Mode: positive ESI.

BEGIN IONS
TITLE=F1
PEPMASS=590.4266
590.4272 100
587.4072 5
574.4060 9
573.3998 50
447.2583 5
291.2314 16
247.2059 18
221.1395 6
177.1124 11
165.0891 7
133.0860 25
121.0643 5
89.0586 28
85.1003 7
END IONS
Tentatively CCCCCCCCCc1ccc(OCCOCCOCCOCCOCCOCCOCCOCCO)cc1 or a related isomer (C31H56O9, [M+NH4]+). Confidence 0.50. Retention 389 s.
Ranked candidates for C31H56O9 [M+NH4]+: CCCCCCC(C)(C)c1ccc(OCCOCCOCCOCCOCCOCCOCCOCCO)cc1, p=0.19 | CCCCCCCCCc1ccc(OCCOCCOCCOCCOCCOCCOCCOCCO)cc1, p=0.18 | something else, p=0.63
Peaks: 85.1003: C6H13+ | 121.0643: C8H9O+ | 247.2059: C17H27O+ | 291.2314: C19H31O2+ | 447.2583: C22H39O9+ | 573.3998: C31H57O9+ loss of NH3 | 590.4272: C31H60NO9+ precursor

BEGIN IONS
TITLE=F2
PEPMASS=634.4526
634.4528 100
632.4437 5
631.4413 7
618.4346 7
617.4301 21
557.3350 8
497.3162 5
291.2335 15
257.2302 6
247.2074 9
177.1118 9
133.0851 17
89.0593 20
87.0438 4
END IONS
The ion is C33H64NO10+. A better scan would help confirm this. Retention 390 s.

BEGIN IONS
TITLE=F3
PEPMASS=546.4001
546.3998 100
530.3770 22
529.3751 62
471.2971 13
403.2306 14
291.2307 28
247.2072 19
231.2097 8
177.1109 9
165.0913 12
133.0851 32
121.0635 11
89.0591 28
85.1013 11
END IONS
Tentatively CCCCCCCCCc1ccc(OCCOCCOCCOCCOCCOCCOCCO)cc1 or a related isomer (C29H52O8, [M+NH4]+). Confidence 0.52. Retention 390 s.
Ranked candidates for C29H52O8 [M+NH4]+: CCCCCCC(C)(C)c1ccc(OCCOCCOCCOCCOCCOCCOCCO)cc1, p=0.21 | CCCCCCCCCc1ccc(OCCOCCOCCOCCOCCOCCOCCO)cc1, p=0.12 | something else, p=0.67
Peaks: 85.1013: C6H13+ | 165.0913: C10H13O2+ | 231.2097: C17H27+ | 291.2307: C19H31O2+ | 403.2306: C20H35O8+ | 529.3751: C29H53O8+ loss of NH3 | 546.3998: C29H56NO8+ precursor

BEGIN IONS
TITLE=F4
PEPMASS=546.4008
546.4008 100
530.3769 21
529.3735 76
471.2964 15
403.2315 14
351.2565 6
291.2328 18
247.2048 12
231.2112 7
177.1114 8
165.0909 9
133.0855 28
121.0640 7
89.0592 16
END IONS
Tentatively CCCCCCCCCc1ccc(OCCOCCOCCOCCOCCOCCOCCO)cc1 or a related isomer (C29H52O8, [M+NH4]+). Confidence 0.52. Retention 391 s.
Ranked candidates for C29H52O8 [M+NH4]+: CCCCCCC(C)(C)c1ccc(OCCOCCOCCOCCOCCOCCOCCO)cc1, p=0.21 | CCCCCCCCCc1ccc(OCCOCCOCCOCCOCCOCCOCCO)cc1, p=0.12 | something else, p=0.67
Peaks: 121.0640: C8H9O+ | 165.0909: C10H13O2+ | 231.2112: C17H27+ | 247.2048: C17H27O+ | 291.2328: C19H31O2+ | 403.2315: C20H35O8+ | 529.3735: C29H53O8+ loss of NH3 | 546.4008: C29H56NO8+ precursor

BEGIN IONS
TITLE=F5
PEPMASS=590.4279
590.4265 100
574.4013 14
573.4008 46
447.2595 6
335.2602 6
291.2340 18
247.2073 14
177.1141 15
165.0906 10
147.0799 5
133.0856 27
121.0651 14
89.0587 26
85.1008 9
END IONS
Best ion formula, uncertain: C31H60NO9+. Confidence 0.79. Retention 391 s.
Peaks: 85.1008: C6H13+ | 121.0651: C8H9O+ | 147.0799: C10H11O+ | 165.0906: C10H13O2+ | 447.2595: C22H39O9+ | 573.4008: C31H57O9+ loss of NH3 | 590.4265: C31H60NO9+ precursor

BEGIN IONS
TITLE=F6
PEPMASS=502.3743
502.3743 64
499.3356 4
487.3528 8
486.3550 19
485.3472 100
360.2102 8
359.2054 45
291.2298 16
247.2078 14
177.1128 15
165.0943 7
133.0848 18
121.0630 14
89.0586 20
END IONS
Likely formula C27H48O7 ([M+NH4]+, ion C27H52NO7+). Confidence 0.83. Retention 392 s.
Ranked candidates for C27H48O7 [M+NH4]+: CCCCCCC(C)(C)c1ccc(OCCOCCOCCOCCOCCOCCO)cc1, p=0.50 | something else, p=0.50
Peaks: 359.2054: C18H31O7+ | 485.3472: C27H49O7+ loss of NH3 | 502.3743: C27H52NO7+ precursor

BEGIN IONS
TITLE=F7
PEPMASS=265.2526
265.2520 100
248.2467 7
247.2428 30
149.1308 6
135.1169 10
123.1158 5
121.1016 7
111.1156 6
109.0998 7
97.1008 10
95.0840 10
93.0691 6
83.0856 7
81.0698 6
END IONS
The ion is C18H33O+. Confidence 1.00. Retention 393 s.
Peaks: 81.0698: C6H9+ | 83.0856: C6H11+ | 93.0691: C7H9+ | 97.1008: C7H13+ | 111.1156: C8H15+ | 121.1016: C9H13+ | 123.1158: C9H15+ | 135.1169: C10H15+ | 247.2428: C18H31+ loss of H2O | 265.2520: C18H33O+ precursor

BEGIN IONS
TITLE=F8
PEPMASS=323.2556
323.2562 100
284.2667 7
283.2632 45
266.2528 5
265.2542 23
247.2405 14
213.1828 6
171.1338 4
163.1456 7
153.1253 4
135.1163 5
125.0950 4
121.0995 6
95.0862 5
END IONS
Best ion formula, uncertain: C18H36NaO3+. Confidence 0.85. Retention 393 s.
Peaks: 95.0862: C7H11+ | 125.0950: C8H13O+ | 135.1163: C10H15+ | 153.1253: C8H18NaO+ | 283.2632: C18H35O2+ loss of HNaO | 323.2562: C18H36NaO3+ precursor

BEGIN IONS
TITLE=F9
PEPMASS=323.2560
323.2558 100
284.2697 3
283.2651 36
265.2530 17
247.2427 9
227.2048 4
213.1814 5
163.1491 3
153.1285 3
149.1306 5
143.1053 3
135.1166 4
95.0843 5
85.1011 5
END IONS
Best ion formula, uncertain: C18H36NaO3+. Retention 394 s.

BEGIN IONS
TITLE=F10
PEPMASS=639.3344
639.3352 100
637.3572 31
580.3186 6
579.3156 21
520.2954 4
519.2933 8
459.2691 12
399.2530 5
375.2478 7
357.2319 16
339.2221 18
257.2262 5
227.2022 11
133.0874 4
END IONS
Best ion formula, uncertain: C31H52NaO12+. A better scan would help confirm this. Retention 395 s.

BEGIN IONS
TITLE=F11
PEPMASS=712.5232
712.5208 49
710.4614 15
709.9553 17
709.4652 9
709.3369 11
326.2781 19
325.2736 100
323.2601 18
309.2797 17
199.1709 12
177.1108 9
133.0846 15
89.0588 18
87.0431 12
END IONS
Best ion formula, uncertain: C36H74NO12+. A better scan would help confirm this. Confidence 0.77. Retention 395 s.
Peaks: 87.0431: C4H7O2+ | 89.0588: C4H9O2+ | 309.2797: C20H37O2+ | 323.2601: C23H33N+• | 325.2736: C20H37O3+ | 712.5208: C36H74NO12+ precursor

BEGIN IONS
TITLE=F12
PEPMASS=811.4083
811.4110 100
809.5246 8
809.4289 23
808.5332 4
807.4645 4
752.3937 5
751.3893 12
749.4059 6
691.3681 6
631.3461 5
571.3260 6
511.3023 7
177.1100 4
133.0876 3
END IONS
Best ion formula, uncertain: C39H64NaO16+. A better scan would help confirm this. Retention 396 s.

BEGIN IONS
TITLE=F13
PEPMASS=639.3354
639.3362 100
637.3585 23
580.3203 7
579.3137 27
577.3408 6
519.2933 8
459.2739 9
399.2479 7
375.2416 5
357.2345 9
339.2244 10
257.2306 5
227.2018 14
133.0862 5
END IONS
Best ion formula, uncertain: C31H52NaO12+. A better scan would help confirm this. Retention 396 s.

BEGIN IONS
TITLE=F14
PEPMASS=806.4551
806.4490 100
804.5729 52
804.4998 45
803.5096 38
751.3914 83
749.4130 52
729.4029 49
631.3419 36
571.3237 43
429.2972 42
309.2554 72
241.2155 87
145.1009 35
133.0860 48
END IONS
Best ion formula, uncertain: C39H68NO16+. A better scan would help confirm this. Confidence 0.72. Retention 396 s.
Peaks: 145.1009: C11H13+ | 241.2155: C15H29O2+ | 309.2554: C23H33+ | 429.2972: C27H41O4+ | 729.4029: C37H61O14+ loss of C2H7NO2 | 749.4130: C36H63NO15+• | 806.4490: C39H68NO16+ precursor

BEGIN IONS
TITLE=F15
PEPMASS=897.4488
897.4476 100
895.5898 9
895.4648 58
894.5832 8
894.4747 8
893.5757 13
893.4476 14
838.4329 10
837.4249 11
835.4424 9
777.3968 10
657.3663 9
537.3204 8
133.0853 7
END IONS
Best ion formula, uncertain: C43H70NaO18+. A better scan would help confirm this. Retention 396 s.

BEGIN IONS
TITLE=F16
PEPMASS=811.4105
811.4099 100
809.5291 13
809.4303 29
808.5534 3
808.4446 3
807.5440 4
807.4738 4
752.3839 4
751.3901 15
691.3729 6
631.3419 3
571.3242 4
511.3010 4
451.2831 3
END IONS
Best ion formula, uncertain: C39H64NaO16+. A better scan would help confirm this. Retention 397 s.

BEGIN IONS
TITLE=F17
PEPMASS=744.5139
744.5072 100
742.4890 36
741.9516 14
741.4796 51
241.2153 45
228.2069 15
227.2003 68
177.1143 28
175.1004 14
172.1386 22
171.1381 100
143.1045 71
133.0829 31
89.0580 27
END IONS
The ion is C36H74NO14+. A better scan would help confirm this. Retention 397 s.

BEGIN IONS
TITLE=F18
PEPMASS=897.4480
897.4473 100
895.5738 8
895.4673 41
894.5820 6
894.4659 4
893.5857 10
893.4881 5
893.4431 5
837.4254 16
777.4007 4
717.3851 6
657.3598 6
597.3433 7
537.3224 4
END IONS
Best ion formula, uncertain: C43H70NaO18+. A better scan would help confirm this. Retention 398 s.

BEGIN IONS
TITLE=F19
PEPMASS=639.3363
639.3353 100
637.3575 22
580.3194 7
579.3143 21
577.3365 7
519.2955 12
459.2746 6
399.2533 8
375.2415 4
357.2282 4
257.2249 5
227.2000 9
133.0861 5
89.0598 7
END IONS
Best ion formula, uncertain: C31H52NaO12+. A better scan would help confirm this. Confidence 0.74. Retention 398 s.
Peaks: 89.0598: C4H9O2+ | 227.2000: C14H27O2+ | 357.2282: C19H33O6+ | 519.2955: C29H43O8+ | 577.3365: C30H50NaO9+ loss of CH2O3 | 639.3353: C31H52NaO12+ precursor

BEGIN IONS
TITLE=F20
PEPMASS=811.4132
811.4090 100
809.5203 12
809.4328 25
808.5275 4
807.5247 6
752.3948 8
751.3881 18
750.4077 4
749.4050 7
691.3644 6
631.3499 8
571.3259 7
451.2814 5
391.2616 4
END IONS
Best ion formula, uncertain: C39H64NaO16+. A better scan would help confirm this. Confidence 0.72. Retention 398 s.
Peaks: 451.2814: C27H40NaO4+ | 571.3259: C31H48NaO8+ | 631.3499: C28H55O15+ | 749.4050: C38H62NaO13+ loss of CH2O3 | 811.4090: C39H64NaO16+ precursor

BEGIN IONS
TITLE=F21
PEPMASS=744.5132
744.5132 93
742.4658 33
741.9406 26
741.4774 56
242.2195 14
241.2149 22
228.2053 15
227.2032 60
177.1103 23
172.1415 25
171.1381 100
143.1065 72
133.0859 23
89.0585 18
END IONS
The ion is C36H74NO14+. A better scan would help confirm this. Retention 398 s.

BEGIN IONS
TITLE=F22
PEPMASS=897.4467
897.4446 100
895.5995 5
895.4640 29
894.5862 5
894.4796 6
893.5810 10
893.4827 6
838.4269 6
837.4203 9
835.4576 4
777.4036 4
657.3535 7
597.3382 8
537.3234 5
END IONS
Best ion formula, uncertain: C43H70NaO18+. A better scan would help confirm this. Retention 399 s.

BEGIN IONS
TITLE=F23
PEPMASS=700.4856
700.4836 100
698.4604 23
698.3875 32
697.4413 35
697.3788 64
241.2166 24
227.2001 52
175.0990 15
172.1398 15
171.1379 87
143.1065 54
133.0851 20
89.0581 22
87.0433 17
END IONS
Best ion formula, uncertain: C34H70NO13+. Confidence 0.67. Retention 399 s.
Ranked candidates for C34H66O13 [M+NH4]+: CCCCCCCC(=O)OCCOCCOCCOCCOCCOCCOCCOCCOCCOCCOC(=O)CCCCC, p=0.19 | CCCCCC(=O)OCCOCCOCCOCCOCCOCCOCCOCCOCCOCCOC(=O)C(CC)CCCC, p=0.13 | something else, p=0.68
Peaks: 87.0433: C4H7O2+ | 143.1065: C8H15O2+ | 171.1379: C10H19O2+ | 175.0990: C11H13NO+• | 227.2001: C14H27O2+ | 241.2166: C15H29O2+ | 700.4836: C34H70NO13+ precursor

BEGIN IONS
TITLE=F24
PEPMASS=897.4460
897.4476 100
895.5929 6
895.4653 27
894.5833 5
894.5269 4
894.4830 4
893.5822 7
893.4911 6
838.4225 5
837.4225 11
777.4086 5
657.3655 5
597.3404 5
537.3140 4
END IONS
Best ion formula, uncertain: C43H70NaO18+. A better scan would help confirm this. Retention 399 s.

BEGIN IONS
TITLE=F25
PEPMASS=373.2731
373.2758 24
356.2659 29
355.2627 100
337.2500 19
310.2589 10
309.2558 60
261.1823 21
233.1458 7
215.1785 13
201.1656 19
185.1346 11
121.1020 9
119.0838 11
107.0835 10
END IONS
The ion is C24H37O3+. A better scan would help confirm this. Confidence 0.94. Retention 400 s.
Peaks: 121.1020: C9H13+ | 215.1785: C16H23+ | 309.2558: C23H33+ loss of CH2O2 + H2O | 337.2500: C24H33O+ loss of 2 H2O | 355.2627: C24H35O2+ loss of H2O | 373.2758: C24H37O3+ precursor

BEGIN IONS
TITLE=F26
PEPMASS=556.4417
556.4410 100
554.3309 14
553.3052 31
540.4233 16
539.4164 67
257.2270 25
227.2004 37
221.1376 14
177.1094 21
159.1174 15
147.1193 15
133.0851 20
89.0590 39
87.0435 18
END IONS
Likely formula C28H58O9 ([M+NH4]+, ion C28H62NO9+). Class: Organooxygen compounds. Confidence 0.90. Retention 401 s.
Ranked candidates for C28H58O9 [M+NH4]+: Octaethylene glycol monododecyl ether, CCCCCCCCCCCCOCCOCCOCCOCCOCCOCCOCCOCCO, p=0.49 | something else, p=0.51
Peaks: 87.0435: C4H7O2+ | 89.0590: C4H9O2+ | 159.1174: C12H15+ | 221.1376: C10H21O5+ | 227.2004: C14H27O2+ | 257.2270: C19H29+ | 539.4164: C28H59O9+ loss of NH3 | 556.4410: C28H62NO9+ precursor

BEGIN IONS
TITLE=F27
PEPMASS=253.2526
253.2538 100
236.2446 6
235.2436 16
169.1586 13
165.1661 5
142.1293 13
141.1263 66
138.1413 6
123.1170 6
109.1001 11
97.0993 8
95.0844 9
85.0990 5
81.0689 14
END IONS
Best ion formula, uncertain: C17H33O+. A better scan would help confirm this. Confidence 0.86. Retention 402 s.
Peaks: 81.0689: C6H9+ | 95.0844: C7H11+ | 109.1001: C8H13+ | 123.1170: C9H15+ | 141.1263: C9H17O+ | 169.1586: C11H21O+ loss of C6H12 | 253.2538: C17H33O+ precursor

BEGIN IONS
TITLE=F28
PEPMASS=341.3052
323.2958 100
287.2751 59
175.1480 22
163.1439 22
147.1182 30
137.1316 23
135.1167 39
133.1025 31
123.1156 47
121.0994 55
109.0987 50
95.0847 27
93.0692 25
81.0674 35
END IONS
Likely formula C21H40O3 ([M+H]+, ion C21H41O3+). Retention 404 s.

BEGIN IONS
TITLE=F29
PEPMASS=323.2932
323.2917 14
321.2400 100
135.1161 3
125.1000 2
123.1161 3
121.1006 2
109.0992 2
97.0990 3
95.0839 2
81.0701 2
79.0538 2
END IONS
Best ion formula, uncertain: C21H39O2+. A better scan would help confirm this. Some main peaks are unassigned, so the spectrum may be mixed. Retention 405 s.

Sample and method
Sample origin: Homo sapiens
Acquired on: maXis
Study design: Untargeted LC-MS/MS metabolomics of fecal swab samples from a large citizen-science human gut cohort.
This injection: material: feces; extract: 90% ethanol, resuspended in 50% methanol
Dataset: AmericanGut3K dataset
